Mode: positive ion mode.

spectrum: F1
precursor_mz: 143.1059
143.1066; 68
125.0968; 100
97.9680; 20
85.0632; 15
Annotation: C8H15O2+; most likely C8H14O2 as [M+H]+. No structure assigned. (p = 0.86). Eluted at 0.8 min.
Ranked candidates for C8H14O2 [M+H]+: 2,7-dimethyl-6,8-dioxabicyclo[3.2.1]octane, CC1CCC2OC(C)C1O2, p=0.05 | 1-(2-methyloxolan-2-yl)propan-1-one, CCC(=O)C1(C)CCCO1, p=0.05 | other, p=0.90

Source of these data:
Acquired on: maXis
Run type: blank
Study: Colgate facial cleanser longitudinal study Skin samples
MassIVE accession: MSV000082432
